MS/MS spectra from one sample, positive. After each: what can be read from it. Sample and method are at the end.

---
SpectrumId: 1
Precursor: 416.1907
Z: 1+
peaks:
  - [317.1388, 30, "C18H21O5+ (CH9NO4 lost)"]
  - [289.1432, 24, "C17H21O4+ (C2H9NO5 lost)"]
  - [229.1547, 17]
  - [210.0879, 18, "C11H14O4+•"]
  - [201.0914, 16, "C13H13O2+"]
  - [130.0865, 17, "C6H12NO2+"]
  - [129.1026, 29]
  - [116.0708, 26, "C5H10NO2+"]
  - [102.0551, 16, "C4H8NO2+"]
  - [86.0965, 100, "C5H12N+"]
  - [84.0808, 52, "C5H10N+"]
  - [84.0445, 18, "C4H6NO+"]
  - [72.0811, 54, "C4H10N+"]
  - [70.0654, 77, "C4H8N+"]
Assignment: Ion formula probably C19H30NO9+. Another ion of the same compound would help confirm this. (p = 0.54). RT = 2.1 min

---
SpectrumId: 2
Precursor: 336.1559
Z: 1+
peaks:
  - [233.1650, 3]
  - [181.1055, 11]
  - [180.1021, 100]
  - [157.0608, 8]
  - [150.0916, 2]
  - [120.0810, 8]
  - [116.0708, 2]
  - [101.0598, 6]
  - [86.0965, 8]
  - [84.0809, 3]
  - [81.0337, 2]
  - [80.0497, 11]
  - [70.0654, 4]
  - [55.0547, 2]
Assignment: Low-mass fragments fit 157.0608 C6H9N2O3+, 120.0810 C8H10N+, 101.0598 C5H9O2+, 86.0965 C5H12N+, 80.0497 C5H6N+. Tentative formulas, best first: C16H22N3O5+ (100% of fragment height). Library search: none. RT = 2.3 min

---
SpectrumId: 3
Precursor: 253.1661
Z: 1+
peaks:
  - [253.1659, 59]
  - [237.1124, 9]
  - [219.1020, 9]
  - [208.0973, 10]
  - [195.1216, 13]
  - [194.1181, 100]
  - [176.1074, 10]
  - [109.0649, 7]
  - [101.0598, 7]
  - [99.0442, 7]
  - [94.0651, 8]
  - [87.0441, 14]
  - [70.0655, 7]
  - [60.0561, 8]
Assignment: Low-mass fragments fit 94.0651 C6H8N+, 70.0655 C4H8N+. Tentative formulas, best first: C12H21N4O2+ (68% of fragment height). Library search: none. RT = 2.4 min

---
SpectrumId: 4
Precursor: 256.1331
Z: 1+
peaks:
  - [256.1333, 100, "C16H18NO2+ precursor"]
  - [239.0915, 5]
  - [167.0857, 11, "C13H11+ (C3H7NO2 lost)"]
  - [157.0842, 7]
  - [156.0809, 59, "C11H10N+ (C5H8O2 lost)"]
  - [141.0914, 6, "C8H13O2+ (C8H5N lost)"]
  - [137.0602, 7, "C8H9O2+ (C8H9N lost)"]
  - [123.0806, 6, "C8H11O+ (C8H7NO lost)"]
  - [113.9639, 7]
  - [111.0806, 44, "C7H11O+ (C9H7NO lost)"]
  - [101.0598, 26, "C5H9O2+ (C11H9N lost)"]
  - [99.0441, 6, "C5H7O2+ (C11H11N lost)"]
  - [83.0493, 7, "C5H7O+ (C11H11NO lost)"]
  - [55.0548, 15, "C4H7+"]
Assignment: Likely formula C16H18NO2 ([M]+, ion C16H18NO2+). (p = 0.80). RT = 2.4 min.
Chance of each structure for C16H18NO2 [M]+: O=C(O)CCCC[n+]1ccc(-c2ccccc2)cc1 (in silico) (16%); other (84%)

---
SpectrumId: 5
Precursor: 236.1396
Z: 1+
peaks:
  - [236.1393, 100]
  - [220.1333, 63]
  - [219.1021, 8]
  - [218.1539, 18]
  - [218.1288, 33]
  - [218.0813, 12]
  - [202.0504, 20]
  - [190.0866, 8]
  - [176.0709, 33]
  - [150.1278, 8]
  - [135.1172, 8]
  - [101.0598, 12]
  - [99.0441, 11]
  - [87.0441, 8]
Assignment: Neutral losses: H2O to 218.1288. Low-mass fragments fit 150.1278 C10H16N+, 135.1172 C10H15+, 101.0598 C5H9O2+, 99.0441 C5H7O2+, 87.0441 C4H7O2+. Formula: undetermined. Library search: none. RT = 2.6 min

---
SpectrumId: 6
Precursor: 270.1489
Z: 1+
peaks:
  - [270.1488, 100, "C17H20NO2+ precursor"]
  - [219.1015, 9]
  - [210.1491, 15]
  - [193.1229, 9, "C12H17O2+ (C5H3N lost)"]
  - [170.0965, 54, "C12H12N+ (C5H8O2 lost)"]
  - [159.0805, 8, "C11H11O+ (C6H9NO lost)"]
  - [141.0914, 8, "C8H13O2+ (C9H7N lost)"]
  - [123.0806, 8, "C8H11O+ (C9H9NO lost)"]
  - [105.0700, 21, "C8H9+ (C9H11NO2 lost)"]
  - [101.0598, 19, "C5H9O2+ (C12H11N lost)"]
  - [97.0649, 8, "C6H9O+ (C11H11NO lost)"]
  - [95.0856, 8, "C7H11+ (C10H9NO2 lost)"]
  - [83.0492, 8, "C5H7O+ (C12H13NO lost)"]
  - [55.0547, 16, "C4H7+"]
Assignment: Ion formula probably C17H20NO2+. (p = 0.87). RT = 2.7 min

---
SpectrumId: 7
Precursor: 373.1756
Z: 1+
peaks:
  - [373.1758, 100, "C20H25N2O5+ precursor"]
  - [273.1234, 17, "C15H17N2O3+ (C5H8O2 lost)"]
  - [255.1128, 48, "C15H15N2O2+ (C5H10O3 lost)"]
  - [214.1077, 26, "C10H16NO4+ (C10H9NO lost)"]
  - [209.1079, 20, "C14H13N2+ (C6H12O5 lost)"]
  - [188.0921, 26, "C8H14NO4+ (C12H11NO lost)"]
  - [142.0866, 17, "C7H12NO2+"]
  - [138.0554, 15, "C7H8NO2+"]
  - [134.0968, 12, "C9H12N+"]
  - [101.0598, 20, "C5H9O2+"]
  - [86.0965, 22, "C5H12N+"]
  - [84.0809, 26, "C5H10N+"]
  - [70.0655, 14, "C4H8N+"]
  - [55.0548, 15, "C4H7+"]
Assignment: Ion formula probably C20H25N2O5+. (p = 0.57). RT = 2.7 min

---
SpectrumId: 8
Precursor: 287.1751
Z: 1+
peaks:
  - [287.1754, 100, "C17H23N2O2+ precursor"]
  - [253.1436, 13]
  - [235.1328, 8]
  - [217.1224, 5, "C14H17O2+ (C3H6N2 lost)"]
  - [209.1175, 8]
  - [207.1385, 8, "C13H19O2+ (C4H4N2 lost)"]
  - [188.1268, 4]
  - [187.1234, 23, "C12H15N2+ (C5H8O2 lost)"]
  - [132.0295, 11]
  - [123.0807, 5, "C8H11O+ (C9H12N2O lost)"]
  - [101.0598, 6, "C5H9O2+ (C12H14N2 lost)"]
  - [99.0441, 5, "C5H7O2+ (C12H16N2 lost)"]
  - [95.0492, 4, "C6H7O+ (C11H16N2O lost)"]
  - [55.0547, 4, "C4H7+"]
Assignment: Ion formula probably C17H23N2O2+. Another ion of the same compound would help confirm this. (p = 0.52). RT = 2.8 min

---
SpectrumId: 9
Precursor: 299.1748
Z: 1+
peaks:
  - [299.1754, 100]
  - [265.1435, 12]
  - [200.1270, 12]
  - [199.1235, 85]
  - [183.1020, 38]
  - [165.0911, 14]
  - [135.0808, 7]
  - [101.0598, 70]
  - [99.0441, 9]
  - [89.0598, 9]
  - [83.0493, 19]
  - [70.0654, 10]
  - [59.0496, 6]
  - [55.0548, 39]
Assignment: Low-mass fragments fit 135.0808 C9H11O+, 101.0598 C5H9O2+, 99.0441 C5H7O2+, 89.0598 C4H9O2+, 83.0493 C5H7O+, 70.0654 C4H8N+, 59.0496 C3H7O+, 55.0548 C4H7+. Tentative formulas, best first: C18H23N2O2+ (67% of fragment height). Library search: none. RT = 2.9 min

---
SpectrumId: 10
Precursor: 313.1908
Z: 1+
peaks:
  - [313.1911, 100, "C19H25N2O2+ precursor"]
  - [296.1494, 6]
  - [278.1386, 8]
  - [236.1282, 10]
  - [214.1426, 9]
  - [213.1389, 60, "C14H17N2+ (C5H8O2 lost)"]
  - [135.0807, 9, "C9H11O+ (C10H14N2O lost)"]
  - [126.0916, 60, "C7H12NO+ (C12H13NO lost)"]
  - [120.0810, 7, "C8H10N+ (C11H15NO2 lost)"]
  - [105.0700, 5, "C8H9+"]
  - [101.0598, 40, "C5H9O2+"]
  - [83.0857, 17, "C6H11+"]
  - [83.0493, 10, "C5H7O+"]
  - [55.0547, 33, "C4H7+"]
Assignment: Ion formula probably C19H25N2O2+. (p = 0.51). RT = 3.1 min

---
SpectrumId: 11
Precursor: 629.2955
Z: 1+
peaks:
  - [329.1472, 26, "C16H22N2NaO4+"]
  - [328.1353, 19]
  - [327.1314, 100, "C16H20N2NaO4+"]
  - [325.1523, 25, "C17H22N2NaO3+"]
  - [303.1706, 24, "C17H23N2O3+"]
  - [204.0636, 60, "C9H11NNaO3+"]
  - [202.0844, 89, "C10H13NNaO2+"]
  - [184.0972, 16, "C9H14NO3+"]
  - [180.1022, 70, "C10H14NO2+"]
  - [133.0862, 17]
  - [132.0423, 28, "C6H7NNaO+"]
  - [126.0916, 20, "C7H12NO+"]
  - [89.0598, 39]
  - [73.0287, 21, "C3H5O2+"]
Assignment: Ion formula probably C33H42N4NaO7+. (p = 0.56). RT = 3.6 min

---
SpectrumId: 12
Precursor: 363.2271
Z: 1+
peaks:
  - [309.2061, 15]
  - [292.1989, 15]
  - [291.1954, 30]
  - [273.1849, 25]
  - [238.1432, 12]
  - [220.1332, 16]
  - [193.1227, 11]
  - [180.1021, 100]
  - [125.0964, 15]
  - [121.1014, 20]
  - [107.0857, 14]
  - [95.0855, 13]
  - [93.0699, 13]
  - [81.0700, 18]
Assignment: Low-mass fragments fit 125.0964 C8H13O+, 121.1014 C9H13+, 107.0857 C8H11+, 95.0855 C7H11+, 93.0699 C7H9+, 81.0700 C6H9+. Tentative formulas, best first: C20H31N2O4+ (91% of fragment height). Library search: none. RT = 3.6 min

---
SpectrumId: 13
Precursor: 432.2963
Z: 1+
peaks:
  - [432.2968, 24, "C23H38N5O3+ precursor"]
  - [137.0656, 5]
  - [137.0593, 2]
  - [137.0462, 10, "C5H5N4O+"]
  - [136.0622, 100, "C5H6N5+"]
  - [133.0863, 3]
  - [125.0963, 2]
  - [109.1014, 3]
  - [107.0855, 3]
  - [95.0856, 3]
  - [89.0597, 5]
  - [81.0700, 2]
  - [69.0702, 2]
  - [67.0546, 3]
Assignment: Likely formula C23H37N5O3 ([M+H]+, ion C23H38N5O3+). (p = 0.88). RT = 4.4 min.
Chance of each structure for C23H37N5O3 [M+H]+: O=C(O)CCCCCCCCCCCCCCCCC(=O)Nc1ncnc2nc[nH]c12 (in silico) (15%); other (85%)

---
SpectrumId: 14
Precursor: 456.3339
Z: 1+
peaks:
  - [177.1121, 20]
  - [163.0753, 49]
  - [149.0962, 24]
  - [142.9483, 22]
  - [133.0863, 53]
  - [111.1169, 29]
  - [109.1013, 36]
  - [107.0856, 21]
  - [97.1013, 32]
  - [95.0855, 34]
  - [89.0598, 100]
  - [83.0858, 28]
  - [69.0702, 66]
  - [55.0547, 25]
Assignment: Low-mass fragments fit 149.0962 C10H13O+, 133.0863 C6H13O3+, 111.1169 C8H15+, 109.1013 C8H13+, 107.0856 C8H11+, 97.1013 C7H13+, 95.0855 C7H11+, 89.0598 C4H9O2+, 83.0858 C6H11+, 69.0702 C5H9+, 55.0547 C4H7+. Possible markers: 133.0863 (polyethylene glycol unit), 89.0598 (polyethylene glycol unit). Formula: undetermined. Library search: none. RT = 4.5 min

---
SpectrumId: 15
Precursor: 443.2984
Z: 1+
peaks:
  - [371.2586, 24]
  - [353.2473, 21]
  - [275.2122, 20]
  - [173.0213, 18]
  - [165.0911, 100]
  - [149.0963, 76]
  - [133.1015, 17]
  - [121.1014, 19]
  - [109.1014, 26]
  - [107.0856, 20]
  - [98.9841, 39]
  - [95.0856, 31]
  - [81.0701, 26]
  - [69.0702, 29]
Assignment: Low-mass fragments fit 149.0963 C10H13O+, 133.1015 C10H13+, 121.1014 C9H13+, 109.1014 C8H13+, 107.0856 C8H11+, 95.0856 C7H11+, 81.0701 C6H9+, 69.0702 C5H9+. Tentative formulas, best first: C22H44NaO7+ (78% of fragment height). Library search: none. RT = 4.8 min

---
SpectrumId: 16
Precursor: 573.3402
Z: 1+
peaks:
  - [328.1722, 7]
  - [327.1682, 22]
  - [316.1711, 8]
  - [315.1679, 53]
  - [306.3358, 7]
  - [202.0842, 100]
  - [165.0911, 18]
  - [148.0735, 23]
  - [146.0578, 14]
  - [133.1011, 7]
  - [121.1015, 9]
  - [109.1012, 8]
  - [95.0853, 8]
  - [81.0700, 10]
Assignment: Low-mass fragments fit 133.1011 C10H13+, 121.1015 C9H13+, 109.1012 C8H13+, 95.0853 C7H11+, 81.0700 C6H9+. Formula: undetermined. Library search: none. RT = 5.0 min

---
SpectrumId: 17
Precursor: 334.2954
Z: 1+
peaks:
  - [299.2585, 19, "C18H35O3+ (H2O + NH3 lost)"]
  - [281.2482, 17, "C18H33O2+ (2 H2O + NH3 lost)"]
  - [263.2369, 17, "C18H31O+ (H9NO3 lost)"]
  - [151.0656, 33]
  - [150.0633, 93]
  - [149.0599, 100]
  - [109.1014, 17, "C8H13+"]
  - [97.1013, 29, "C7H13+"]
  - [95.0856, 27, "C7H11+"]
  - [83.0857, 27, "C6H11+"]
  - [81.0701, 30, "C6H9+"]
  - [71.0859, 22, "C5H11+"]
  - [69.0702, 28, "C5H9+"]
  - [57.0704, 21, "C4H9+"]
Assignment: Composition C18H40NO4+; not identified further. (p = 1.00). RT = 5.1 min

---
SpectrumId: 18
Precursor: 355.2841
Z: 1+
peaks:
  - [337.2732, 33, "C21H37O3+ (H2O lost)"]
  - [263.2368, 51, "C18H31O+ (C3H8O3 lost)"]
  - [245.2264, 56, "C18H29+ (C3H10O4 lost)"]
  - [161.1324, 27, "C12H17+ (C9H22O4 lost)"]
  - [133.1014, 29, "C10H13+"]
  - [123.1170, 32, "C9H15+"]
  - [121.1014, 34, "C9H13+"]
  - [109.1013, 58, "C8H13+"]
  - [107.0856, 32, "C8H11+"]
  - [95.0855, 75, "C7H11+"]
  - [83.0856, 31, "C6H11+"]
  - [81.0700, 100, "C6H9+"]
  - [69.0702, 31, "C5H9+"]
  - [67.0545, 47, "C5H7+"]
Assignment: Likely formula C21H38O4 ([M+H]+, ion C21H39O4+). (p = 0.97). RT = 5.2 min

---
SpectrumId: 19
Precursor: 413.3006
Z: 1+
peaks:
  - [165.0912, 13, "C10H13O2+"]
  - [145.0611, 100, "C5H9N2O3+"]
  - [133.0861, 14]
  - [119.0857, 27, "C9H11+"]
  - [116.0343, 13, "C4H6NO3+"]
  - [115.0367, 40]
  - [109.0650, 17, "C7H9O+"]
  - [97.0648, 25, "C6H9O+"]
  - [95.0856, 16, "C7H11+"]
  - [89.0598, 33]
  - [81.0701, 12, "C6H9+"]
  - [69.0702, 11, "C5H9+"]
  - [64.9778, 11]
  - [57.0703, 15, "C4H9+"]
Assignment: Ion formula probably C22H41N2O5+. Another ion of the same compound would help confirm this. (p = 0.66). RT = 5.4 min

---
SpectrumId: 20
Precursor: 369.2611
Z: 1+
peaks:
  - [369.2615, 100, "C19H38NaO5+ precursor"]
  - [186.9124, 7]
  - [149.1326, 12, "C11H17+"]
  - [149.0966, 12, "C10H13O+"]
  - [135.1172, 11, "C10H15+"]
  - [129.0551, 8, "C6H9O3+"]
  - [123.1170, 9, "C9H15+"]
  - [109.1013, 17, "C8H13+"]
  - [95.0856, 21, "C7H11+"]
  - [89.0597, 13]
  - [81.0701, 20, "C6H9+"]
  - [69.0702, 7, "C5H9+"]
  - [67.0546, 8, "C5H7+"]
  - [57.0703, 9, "C4H9+"]
Assignment: Likely formula C19H38O5 ([M+Na]+, ion C19H38NaO5+). Another ion of the same compound would help confirm this. (p = 0.73). RT = 6.3 min

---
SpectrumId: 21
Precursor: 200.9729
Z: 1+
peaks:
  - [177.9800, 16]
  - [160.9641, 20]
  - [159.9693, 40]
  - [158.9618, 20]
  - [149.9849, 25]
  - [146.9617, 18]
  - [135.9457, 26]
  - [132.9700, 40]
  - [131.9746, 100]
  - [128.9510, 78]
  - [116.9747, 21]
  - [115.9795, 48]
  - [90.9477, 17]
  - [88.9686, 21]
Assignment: Likely inorganic or metal-containing ion. (p = 0.80). RT = 10.0 min

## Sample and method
Source: Homo sapiens
Instrument: Q Exactive
Study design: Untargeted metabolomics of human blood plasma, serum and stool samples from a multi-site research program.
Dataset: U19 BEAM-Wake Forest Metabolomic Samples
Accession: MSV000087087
